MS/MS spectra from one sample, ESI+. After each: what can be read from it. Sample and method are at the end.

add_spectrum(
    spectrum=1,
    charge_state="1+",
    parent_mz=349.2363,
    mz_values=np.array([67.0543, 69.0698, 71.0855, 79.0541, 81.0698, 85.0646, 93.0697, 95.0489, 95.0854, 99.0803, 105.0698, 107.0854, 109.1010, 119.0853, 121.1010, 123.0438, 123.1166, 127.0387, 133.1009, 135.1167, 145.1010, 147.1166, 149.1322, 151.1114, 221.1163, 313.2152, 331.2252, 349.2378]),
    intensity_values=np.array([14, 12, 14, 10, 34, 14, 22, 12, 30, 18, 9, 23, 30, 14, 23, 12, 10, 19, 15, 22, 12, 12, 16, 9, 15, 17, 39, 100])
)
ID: The ion is C21H33O4+. A better scan would help confirm this. Retention time: 4.9 min.
Peak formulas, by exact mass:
- m/z 67.0543 C5H7+
- m/z 69.0698 C5H9+
- m/z 71.0855 C5H11+
- m/z 79.0541 C6H7+
- m/z 81.0698 C6H9+
- m/z 85.0646 C5H9O+
- m/z 93.0697 C7H9+
- m/z 95.0489 C6H7O+
- m/z 95.0854 C7H11+
- m/z 99.0803 C6H11O+
- m/z 105.0698 C8H9+
- m/z 107.0854 C8H11+
- m/z 109.1010 C8H13+
- m/z 119.0853 C9H11+
- m/z 123.0438 C7H7O2+
- m/z 123.1166 C9H15+
- m/z 127.0387 C6H7O3+
- m/z 133.1009 C10H13+
- m/z 135.1167 C10H15+
- m/z 145.1010 C11H13+
- m/z 147.1166 C11H15+
- m/z 149.1322 C11H17+
- m/z 151.1114 C10H15O+ (C11H18O3 lost)
- m/z 221.1163 C13H17O3+ (C8H16O lost)
- m/z 313.2152 C21H29O2+ (2 H2O lost)
- m/z 331.2252 C21H31O3+ (H2O lost)
- m/z 349.2378 precursor

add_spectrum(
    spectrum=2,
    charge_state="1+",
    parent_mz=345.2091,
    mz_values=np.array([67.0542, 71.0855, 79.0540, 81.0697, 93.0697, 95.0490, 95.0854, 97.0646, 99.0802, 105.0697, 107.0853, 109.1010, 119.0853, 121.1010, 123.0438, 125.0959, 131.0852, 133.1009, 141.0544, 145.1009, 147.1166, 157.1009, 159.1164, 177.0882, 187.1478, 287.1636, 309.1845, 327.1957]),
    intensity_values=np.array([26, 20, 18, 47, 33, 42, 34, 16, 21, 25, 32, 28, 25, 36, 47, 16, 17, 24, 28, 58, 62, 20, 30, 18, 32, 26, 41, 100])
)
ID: Low-mass fragments fit 159.1164 C12H15+, 157.1009 C12H13+, 147.1166 C11H15+, 145.1009 C11H13+, 141.0544 C7H9O3+, 133.1009 C10H13+, 131.0852 C10H11+, 125.0959 C8H13O+, 123.0438 C7H7O2+, 119.0853 C9H11+, 109.1010 C8H13+, 107.0853 C8H11+, 105.0697 C8H9+, 99.0802 C6H11O+, 97.0646 C6H9O+, 95.0854 C7H11+, 95.0490 C6H7O+, 93.0697 C7H9+, 81.0697 C6H9+, 79.0540 C6H7+, 71.0855 C5H11+, 67.0542 C5H7+. Retention time: 4.9 min.

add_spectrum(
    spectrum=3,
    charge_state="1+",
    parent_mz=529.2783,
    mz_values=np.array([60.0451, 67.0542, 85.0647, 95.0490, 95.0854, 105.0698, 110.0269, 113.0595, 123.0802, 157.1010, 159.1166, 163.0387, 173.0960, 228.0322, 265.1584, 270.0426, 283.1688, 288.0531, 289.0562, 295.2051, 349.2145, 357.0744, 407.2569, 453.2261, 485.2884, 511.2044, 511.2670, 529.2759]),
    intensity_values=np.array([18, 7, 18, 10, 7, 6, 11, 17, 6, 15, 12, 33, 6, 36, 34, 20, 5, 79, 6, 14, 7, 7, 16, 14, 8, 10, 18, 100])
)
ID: Tentative composition C30H41O8+. Retention time: 5.0 min.
Peak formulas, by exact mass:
- m/z 67.0542 C5H7+
- m/z 85.0647 C5H9O+
- m/z 95.0490 C6H7O+
- m/z 95.0854 C7H11+
- m/z 105.0698 C8H9+
- m/z 113.0595 C6H9O2+
- m/z 123.0802 C8H11O+
- m/z 157.1010 C12H13+
- m/z 159.1166 C12H15+
- m/z 163.0387 C9H7O3+
- m/z 173.0960 C12H13O+
- m/z 265.1584 C19H21O+
- m/z 283.1688 C19H23O2+
- m/z 295.2051 C21H27O+
- m/z 349.2145 C24H29O2+ (C6H12O6 lost)
- m/z 407.2569 C27H35O3+ (C3H6O5 lost)
- m/z 453.2261 C27H33O6+ (C3H8O2 lost)
- m/z 485.2884 C29H41O6+ (CO2 lost)
- m/z 511.2670 C30H39O7+ (H2O lost)
- m/z 529.2759 precursor

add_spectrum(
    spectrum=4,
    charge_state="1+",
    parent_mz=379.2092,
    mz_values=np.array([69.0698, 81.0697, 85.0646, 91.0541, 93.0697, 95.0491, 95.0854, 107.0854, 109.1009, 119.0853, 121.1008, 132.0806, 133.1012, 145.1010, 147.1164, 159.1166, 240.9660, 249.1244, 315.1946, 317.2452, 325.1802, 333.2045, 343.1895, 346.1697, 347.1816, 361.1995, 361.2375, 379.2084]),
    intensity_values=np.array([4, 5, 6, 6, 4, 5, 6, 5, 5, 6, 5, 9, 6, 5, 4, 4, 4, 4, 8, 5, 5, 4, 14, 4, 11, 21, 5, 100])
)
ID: Tentative composition C21H31O6+. A better scan would help confirm this. Retention time: 4.9 min.
Peak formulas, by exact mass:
- m/z 69.0698 C5H9+
- m/z 81.0697 C6H9+
- m/z 85.0646 C5H9O+
- m/z 91.0541 C7H7+
- m/z 93.0697 C7H9+
- m/z 95.0491 C6H7O+
- m/z 95.0854 C7H11+
- m/z 107.0854 C8H11+
- m/z 109.1009 C8H13+
- m/z 119.0853 C9H11+
- m/z 133.1012 C10H13+
- m/z 145.1010 C11H13+
- m/z 147.1164 C11H15+
- m/z 159.1166 C12H15+
- m/z 315.1946 C20H27O3+ (CH2O2 + H2O lost)
- m/z 325.1802 C21H25O3+ (3 H2O lost)
- m/z 333.2045 C20H29O4+ (CH2O2 lost)
- m/z 343.1895 C21H27O4+ (2 H2O lost)
- m/z 361.1995 C21H29O5+ (H2O lost)
- m/z 379.2084 precursor

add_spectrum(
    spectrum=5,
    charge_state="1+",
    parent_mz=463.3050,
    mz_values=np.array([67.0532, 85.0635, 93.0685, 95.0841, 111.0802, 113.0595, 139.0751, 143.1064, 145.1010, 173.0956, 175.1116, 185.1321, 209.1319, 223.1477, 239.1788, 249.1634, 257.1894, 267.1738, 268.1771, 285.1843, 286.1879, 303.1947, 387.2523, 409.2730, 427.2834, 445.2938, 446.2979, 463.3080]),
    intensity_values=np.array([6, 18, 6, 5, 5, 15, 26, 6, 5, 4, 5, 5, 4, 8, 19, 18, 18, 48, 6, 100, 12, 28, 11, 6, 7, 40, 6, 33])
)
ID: Ion C27H43O6+, likely [M+H]+ of C27H42O6; structure open. Retention time: 5.0 min.
Peak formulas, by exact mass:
- m/z 67.0532 C5H7+
- m/z 111.0802 C7H11O+
- m/z 113.0595 C6H9O2+
- m/z 139.0751 C8H11O2+
- m/z 143.1064 C8H15O2+
- m/z 145.1010 C11H13+
- m/z 173.0956 C12H13O+
- m/z 175.1116 C12H15O+
- m/z 185.1321 C14H17+
- m/z 209.1319 C16H17+
- m/z 223.1477 C17H19+
- m/z 239.1788 C18H23+
- m/z 249.1634 C19H21+
- m/z 257.1894 C18H25O+
- m/z 285.1843 C19H25O2+ (C8H18O4 lost)
- m/z 303.1947 C19H27O3+ (C8H16O3 lost)
- m/z 387.2523 C24H35O4+ (C3H8O2 lost)
- m/z 409.2730 C27H37O3+ (3 H2O lost)
- m/z 427.2834 C27H39O4+ (2 H2O lost)
- m/z 445.2938 C27H41O5+ (H2O lost)
- m/z 463.3080 precursor

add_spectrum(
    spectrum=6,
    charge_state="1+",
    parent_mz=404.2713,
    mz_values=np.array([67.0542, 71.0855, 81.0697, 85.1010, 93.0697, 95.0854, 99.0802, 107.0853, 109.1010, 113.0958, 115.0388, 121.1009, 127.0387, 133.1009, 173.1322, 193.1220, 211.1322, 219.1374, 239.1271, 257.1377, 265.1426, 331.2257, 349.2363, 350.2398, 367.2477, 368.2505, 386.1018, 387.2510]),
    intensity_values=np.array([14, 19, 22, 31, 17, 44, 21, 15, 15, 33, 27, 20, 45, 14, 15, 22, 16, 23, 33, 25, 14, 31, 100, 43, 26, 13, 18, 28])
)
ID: Low-mass fragments fit 173.1322 C13H17+, 133.1009 C10H13+, 127.0387 C6H7O3+, 115.0388 C5H7O3+, 113.0958 C7H13O+, 109.1010 C8H13+, 107.0853 C8H11+, 99.0802 C6H11O+, 95.0854 C7H11+, 93.0697 C7H9+, 85.1010 C6H13+, 81.0697 C6H9+, 71.0855 C5H11+, 67.0542 C5H7+. Retention time: 4.9 min.

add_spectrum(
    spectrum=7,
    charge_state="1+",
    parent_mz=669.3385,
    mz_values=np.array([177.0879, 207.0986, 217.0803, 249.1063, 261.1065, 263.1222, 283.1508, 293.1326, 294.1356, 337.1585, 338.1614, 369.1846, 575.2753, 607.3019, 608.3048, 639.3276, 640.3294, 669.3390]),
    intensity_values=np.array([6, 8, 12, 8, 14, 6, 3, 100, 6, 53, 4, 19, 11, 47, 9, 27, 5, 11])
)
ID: Tentative composition C24H46N12NaO9+. Retention time: 4.8 min.
Peak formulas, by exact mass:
- m/z 217.0803 C7H10N6NaO+
- m/z 249.1063 C8H14N6NaO2+
- m/z 261.1065 C9H14N6NaO2+
- m/z 263.1222 C9H16N6NaO2+
- m/z 607.3019 C22H40N12NaO7+ (C2H6O2 lost)
- m/z 639.3276 C23H44N12NaO8+ (CH2O lost)
- m/z 669.3390 precursor
Chance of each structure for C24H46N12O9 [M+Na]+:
- 18% COCN(COC)c1nc(NCOCNc2nc(N(COC)COC)nc(N(COC)COC)n2)nc(N(COC)COC)n1
- 82% other

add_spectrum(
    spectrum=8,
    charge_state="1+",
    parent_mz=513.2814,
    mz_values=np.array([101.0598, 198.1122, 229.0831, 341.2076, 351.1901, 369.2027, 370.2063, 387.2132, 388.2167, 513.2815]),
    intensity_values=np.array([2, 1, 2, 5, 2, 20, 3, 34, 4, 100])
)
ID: Ion C28H42NaO7+, likely [M+Na]+ of C28H42O7; structure open. Retention time: 5.0 min.
Peak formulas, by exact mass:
- m/z 101.0598 C5H9O2+
- m/z 229.0831 C12H14NaO3+
- m/z 341.2076 C20H30NaO3+ (C8H12O4 lost)
- m/z 369.2027 C21H30NaO4+ (C7H12O3 lost)
- m/z 387.2132 C21H32NaO5+ (C7H10O2 lost)
- m/z 513.2815 precursor

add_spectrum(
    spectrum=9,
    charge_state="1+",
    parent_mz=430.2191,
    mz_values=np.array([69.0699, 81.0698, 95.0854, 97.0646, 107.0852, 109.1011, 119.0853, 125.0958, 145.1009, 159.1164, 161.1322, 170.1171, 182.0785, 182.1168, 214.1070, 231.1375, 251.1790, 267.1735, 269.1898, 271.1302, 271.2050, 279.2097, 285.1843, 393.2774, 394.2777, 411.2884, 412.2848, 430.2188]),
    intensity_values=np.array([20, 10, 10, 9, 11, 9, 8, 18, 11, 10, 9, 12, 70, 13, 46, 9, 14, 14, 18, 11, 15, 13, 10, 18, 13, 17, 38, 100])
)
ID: [M+Na]+ of C22H33NO6; a weak lead is Berkedrimane B, CC(=O)NC(C(=O)OC1CCC(C)(C)C2CC=C3C(=O)OCC3(O)C12C)C(C)C or something close to it. Retention time: 5.0 min.
Peak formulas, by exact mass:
- m/z 69.0699 C5H9+
- m/z 81.0698 C6H9+
- m/z 95.0854 C7H11+
- m/z 97.0646 C6H9O+
- m/z 107.0852 C8H11+
- m/z 109.1011 C8H13+
- m/z 119.0853 C9H11+
- m/z 125.0958 C8H13O+
- m/z 145.1009 C11H13+
- m/z 159.1164 C12H15+
- m/z 161.1322 C12H17+
- m/z 170.1171 C9H16NO2+
- m/z 182.0785 C7H13NNaO3+
- m/z 182.1168 C10H16NO2+
- m/z 214.1070 C10H16NO4+
- m/z 231.1375 C15H19O2+ (C7H14NNaO4 lost)
- m/z 251.1790 C19H23+ (C3H10NNaO6 lost)
- m/z 267.1735 C19H23O+ (C3H10NNaO5 lost)
- m/z 269.1898 C19H25O+ (C3H8NNaO5 lost)
- m/z 271.1302 C15H20NaO3+ (C7H13NO3 lost)
- m/z 271.2050 C19H27O+ (C3H6NNaO5 lost)
- m/z 279.2097 C21H27+ (CH6NNaO6 lost)
- m/z 285.1843 C19H25O2+ (C3H8NNaO4 lost)
- m/z 430.2188 precursor
Chance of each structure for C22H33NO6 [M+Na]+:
- 19% Berkedrimane B, CC(=O)NC(C(=O)OC1CCC(C)(C)C2CC=C3C(=O)OCC3(O)C12C)C(C)C
- 4% Minioluteumide E, CC(=O)NC(C(=O)OC1CC2C(C)(C)CCC(O)C2(C)C2=C1C(=O)OC2)C(C)C
- 3% Minioluteumide D, CC(=O)NC(C(=O)OC1CCC(C)(C)C2CC(O)C3=C(COC3=O)C12C)C(C)C
- 74% other

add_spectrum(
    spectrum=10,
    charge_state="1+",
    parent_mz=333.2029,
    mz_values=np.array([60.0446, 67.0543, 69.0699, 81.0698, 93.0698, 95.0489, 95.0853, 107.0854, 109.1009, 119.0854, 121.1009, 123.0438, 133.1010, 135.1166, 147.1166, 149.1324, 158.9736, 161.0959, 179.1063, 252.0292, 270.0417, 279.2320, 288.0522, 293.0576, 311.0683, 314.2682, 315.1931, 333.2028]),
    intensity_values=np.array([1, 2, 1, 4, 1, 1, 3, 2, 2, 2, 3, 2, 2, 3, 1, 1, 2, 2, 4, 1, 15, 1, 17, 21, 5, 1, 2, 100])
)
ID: Ion C18H30NaO4+, likely [M+Na]+ of C18H30O4; structure open. Retention time: 4.9 min.

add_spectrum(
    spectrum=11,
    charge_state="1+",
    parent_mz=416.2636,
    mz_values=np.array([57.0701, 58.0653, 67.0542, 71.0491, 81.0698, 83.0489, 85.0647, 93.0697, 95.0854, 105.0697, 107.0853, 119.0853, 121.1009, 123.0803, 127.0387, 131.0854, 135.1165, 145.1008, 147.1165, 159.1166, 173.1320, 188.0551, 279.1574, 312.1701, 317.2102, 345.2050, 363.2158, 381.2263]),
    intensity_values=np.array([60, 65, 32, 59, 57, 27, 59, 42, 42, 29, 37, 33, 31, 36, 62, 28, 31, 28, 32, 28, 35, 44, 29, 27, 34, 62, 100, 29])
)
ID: Tentative composition C21H38NO7+. Retention time: 4.9 min.
Peak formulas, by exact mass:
- m/z 57.0701 C4H9+
- m/z 67.0542 C5H7+
- m/z 71.0491 C4H7O+
- m/z 81.0698 C6H9+
- m/z 83.0489 C5H7O+
- m/z 85.0647 C5H9O+
- m/z 93.0697 C7H9+
- m/z 95.0854 C7H11+
- m/z 105.0697 C8H9+
- m/z 107.0853 C8H11+
- m/z 119.0853 C9H11+
- m/z 123.0803 C8H11O+
- m/z 127.0387 C6H7O3+
- m/z 131.0854 C10H11+
- m/z 135.1165 C10H15+
- m/z 145.1008 C11H13+
- m/z 147.1165 C11H15+
- m/z 159.1166 C12H15+
- m/z 173.1320 C13H17+
- m/z 188.0551 C7H10NO5+
- m/z 317.2102 C20H29O3+ (CH9NO4 lost)
- m/z 345.2050 C21H29O4+ (H9NO3 lost)
- m/z 363.2158 C21H31O5+ (2 H2O + NH3 lost)
- m/z 381.2263 C21H33O6+ (H2O + NH3 lost)

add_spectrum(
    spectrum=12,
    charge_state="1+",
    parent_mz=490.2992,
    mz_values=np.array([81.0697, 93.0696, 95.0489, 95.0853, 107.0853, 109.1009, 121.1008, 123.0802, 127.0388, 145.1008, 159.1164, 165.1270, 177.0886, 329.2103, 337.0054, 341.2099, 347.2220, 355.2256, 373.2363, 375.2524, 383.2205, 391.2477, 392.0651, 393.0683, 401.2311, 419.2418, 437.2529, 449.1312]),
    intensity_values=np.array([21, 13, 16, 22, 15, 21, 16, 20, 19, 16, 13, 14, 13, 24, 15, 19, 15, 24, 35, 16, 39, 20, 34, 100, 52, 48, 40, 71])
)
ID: Low-mass fragments fit 165.1270 C11H17O+, 159.1164 C12H15+, 145.1008 C11H13+, 127.0388 C6H7O3+, 123.0802 C8H11O+, 109.1009 C8H13+, 107.0853 C8H11+, 95.0853 C7H11+, 95.0489 C6H7O+, 93.0696 C7H9+, 81.0697 C6H9+. Retention time: 5.1 min.

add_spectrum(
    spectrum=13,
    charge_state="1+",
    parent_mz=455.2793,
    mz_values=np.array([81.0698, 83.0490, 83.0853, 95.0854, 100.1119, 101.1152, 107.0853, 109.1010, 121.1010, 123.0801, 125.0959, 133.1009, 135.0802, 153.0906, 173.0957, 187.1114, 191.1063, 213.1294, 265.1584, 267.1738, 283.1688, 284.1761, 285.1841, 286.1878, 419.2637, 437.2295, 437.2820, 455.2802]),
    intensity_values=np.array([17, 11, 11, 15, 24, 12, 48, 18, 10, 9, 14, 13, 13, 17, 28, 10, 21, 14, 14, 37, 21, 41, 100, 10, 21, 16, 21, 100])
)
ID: The ion is C28H39O5+. A better scan would help confirm this. Retention time: 4.9 min.
Peak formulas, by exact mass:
- m/z 81.0698 C6H9+
- m/z 83.0490 C5H7O+
- m/z 83.0853 C6H11+
- m/z 95.0854 C7H11+
- m/z 107.0853 C8H11+
- m/z 109.1010 C8H13+
- m/z 123.0801 C8H11O+
- m/z 125.0959 C8H13O+
- m/z 133.1009 C10H13+
- m/z 135.0802 C9H11O+
- m/z 153.0906 C9H13O2+
- m/z 173.0957 C12H13O+
- m/z 187.1114 C13H15O+
- m/z 191.1063 C12H15O2+
- m/z 265.1584 C19H21O+ (C9H18O4 lost)
- m/z 267.1738 C19H23O+ (C9H16O4 lost)
- m/z 283.1688 C19H23O2+ (C9H16O3 lost)
- m/z 284.1761 C19H24O2+•
- m/z 285.1841 C19H25O2+ (C9H14O3 lost)
- m/z 455.2802 precursor

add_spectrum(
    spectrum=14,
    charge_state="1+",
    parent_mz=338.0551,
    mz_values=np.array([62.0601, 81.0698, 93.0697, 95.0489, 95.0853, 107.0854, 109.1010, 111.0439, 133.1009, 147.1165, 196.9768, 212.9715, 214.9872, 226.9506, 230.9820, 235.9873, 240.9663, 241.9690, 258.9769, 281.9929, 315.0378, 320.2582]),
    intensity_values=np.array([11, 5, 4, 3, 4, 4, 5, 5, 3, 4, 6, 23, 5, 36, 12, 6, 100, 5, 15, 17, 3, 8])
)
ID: Reads as inorganic or metal-containing ion. Retention time: 4.8 min.

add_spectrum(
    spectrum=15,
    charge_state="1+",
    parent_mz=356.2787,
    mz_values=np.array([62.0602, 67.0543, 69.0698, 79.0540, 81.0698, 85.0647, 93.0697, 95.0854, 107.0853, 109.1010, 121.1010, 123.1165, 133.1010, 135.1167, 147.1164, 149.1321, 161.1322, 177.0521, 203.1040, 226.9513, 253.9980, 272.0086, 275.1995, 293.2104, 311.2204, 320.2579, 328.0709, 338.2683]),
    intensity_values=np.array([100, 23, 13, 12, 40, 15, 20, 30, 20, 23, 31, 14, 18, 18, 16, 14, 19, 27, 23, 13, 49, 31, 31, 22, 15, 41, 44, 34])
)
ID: Ion C20H38NO4+, likely [M+H]+ of C20H37NO4; structure open. Retention time: 4.9 min.
Peak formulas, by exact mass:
- m/z 62.0602 C2H8NO+
- m/z 67.0543 C5H7+
- m/z 69.0698 C5H9+
- m/z 79.0540 C6H7+
- m/z 81.0698 C6H9+
- m/z 85.0647 C5H9O+
- m/z 93.0697 C7H9+
- m/z 95.0854 C7H11+
- m/z 107.0853 C8H11+
- m/z 109.1010 C8H13+
- m/z 123.1165 C9H15+
- m/z 133.1010 C10H13+
- m/z 135.1167 C10H15+
- m/z 147.1164 C11H15+
- m/z 149.1321 C11H17+
- m/z 161.1322 C12H17+ (C8H21NO4 lost)
- m/z 275.1995 C18H27O2+ (C2H11NO2 lost)
- m/z 293.2104 C18H29O3+ (C2H9NO lost)
- m/z 311.2204 C18H31O4+ (C2H7N lost)
- m/z 320.2579 C20H34NO2+ (2 H2O lost)
- m/z 338.2683 C20H36NO3+ (H2O lost)

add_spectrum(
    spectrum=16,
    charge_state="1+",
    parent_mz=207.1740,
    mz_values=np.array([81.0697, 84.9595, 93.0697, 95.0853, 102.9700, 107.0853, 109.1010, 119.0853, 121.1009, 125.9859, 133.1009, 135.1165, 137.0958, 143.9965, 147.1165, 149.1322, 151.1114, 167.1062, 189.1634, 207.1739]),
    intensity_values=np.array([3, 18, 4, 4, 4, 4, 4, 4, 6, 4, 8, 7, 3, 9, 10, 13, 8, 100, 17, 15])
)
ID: Ion C14H23O+, likely [M+H]+ of C14H22O; structure open. Some main peaks are unassigned, so the spectrum may be mixed. Retention time: 4.9 min.

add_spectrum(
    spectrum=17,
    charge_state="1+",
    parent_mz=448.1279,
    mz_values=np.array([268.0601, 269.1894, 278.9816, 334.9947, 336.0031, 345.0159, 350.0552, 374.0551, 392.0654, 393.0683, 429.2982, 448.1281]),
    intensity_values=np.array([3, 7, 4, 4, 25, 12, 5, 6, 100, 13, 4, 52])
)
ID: Reads as metal adduct ion. Retention time: 4.9 min.

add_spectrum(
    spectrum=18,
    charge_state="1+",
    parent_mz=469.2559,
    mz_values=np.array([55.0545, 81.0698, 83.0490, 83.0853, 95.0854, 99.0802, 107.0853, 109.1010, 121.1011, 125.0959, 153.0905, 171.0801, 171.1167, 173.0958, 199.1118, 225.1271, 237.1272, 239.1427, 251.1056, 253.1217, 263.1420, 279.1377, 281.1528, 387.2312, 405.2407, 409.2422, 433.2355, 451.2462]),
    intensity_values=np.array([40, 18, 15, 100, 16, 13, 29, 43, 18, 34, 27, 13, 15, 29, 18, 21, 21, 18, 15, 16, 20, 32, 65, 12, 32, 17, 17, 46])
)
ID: Tentative composition C28H37O6+. A better scan would help confirm this. Retention time: 4.9 min.
Peak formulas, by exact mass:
- m/z 55.0545 C4H7+
- m/z 81.0698 C6H9+
- m/z 83.0490 C5H7O+
- m/z 83.0853 C6H11+
- m/z 95.0854 C7H11+
- m/z 99.0802 C6H11O+
- m/z 107.0853 C8H11+
- m/z 109.1010 C8H13+
- m/z 125.0959 C8H13O+
- m/z 153.0905 C9H13O2+
- m/z 171.0801 C12H11O+
- m/z 171.1167 C13H15+
- m/z 173.0958 C12H13O+
- m/z 199.1118 C14H15O+
- m/z 225.1271 C16H17O+
- m/z 237.1272 C17H17O+
- m/z 239.1427 C17H19O+
- m/z 251.1056 C17H15O2+
- m/z 253.1217 C17H17O2+
- m/z 263.1420 C19H19O+
- m/z 279.1377 C19H19O2+ (C9H18O4 lost)
- m/z 281.1528 C19H21O2+ (C9H16O4 lost)
- m/z 387.2312 C27H31O2+ (CH6O4 lost)
- m/z 405.2407 C27H33O3+ (CH2O2 + H2O lost)
- m/z 433.2355 C28H33O4+ (2 H2O lost)
- m/z 451.2462 C28H35O5+ (H2O lost)

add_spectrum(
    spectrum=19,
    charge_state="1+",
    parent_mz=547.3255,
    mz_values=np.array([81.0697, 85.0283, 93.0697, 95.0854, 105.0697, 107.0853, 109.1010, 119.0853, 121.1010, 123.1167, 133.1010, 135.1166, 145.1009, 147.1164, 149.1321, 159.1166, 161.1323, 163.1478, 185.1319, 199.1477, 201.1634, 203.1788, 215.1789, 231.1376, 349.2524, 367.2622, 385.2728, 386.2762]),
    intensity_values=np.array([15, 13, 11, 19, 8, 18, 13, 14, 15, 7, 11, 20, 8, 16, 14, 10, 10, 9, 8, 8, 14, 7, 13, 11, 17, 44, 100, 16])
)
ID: Ion C31H47O8+, likely [M+H]+ of C31H46O8; structure open. Retention time: 4.9 min.
Peak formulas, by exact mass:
- m/z 81.0697 C6H9+
- m/z 85.0283 C4H5O2+
- m/z 93.0697 C7H9+
- m/z 95.0854 C7H11+
- m/z 105.0697 C8H9+
- m/z 107.0853 C8H11+
- m/z 109.1010 C8H13+
- m/z 119.0853 C9H11+
- m/z 123.1167 C9H15+
- m/z 133.1010 C10H13+
- m/z 135.1166 C10H15+
- m/z 145.1009 C11H13+
- m/z 147.1164 C11H15+
- m/z 149.1321 C11H17+
- m/z 159.1166 C12H15+
- m/z 161.1323 C12H17+
- m/z 163.1478 C12H19+
- m/z 185.1319 C14H17+
- m/z 199.1477 C15H19+
- m/z 201.1634 C15H21+
- m/z 203.1788 C15H23+
- m/z 215.1789 C16H23+
- m/z 231.1376 C15H19O2+
- m/z 349.2524 C25H33O+ (C6H14O7 lost)
- m/z 367.2622 C25H35O2+ (C6H12O6 lost)
- m/z 385.2728 C25H37O3+ (C6H10O5 lost)

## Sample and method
Species: Alternaria
Acquired on: Q Exactive
Sample: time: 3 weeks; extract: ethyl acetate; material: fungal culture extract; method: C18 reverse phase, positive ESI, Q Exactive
Study: Chemical and Genetic Fungal Diversity
MassIVE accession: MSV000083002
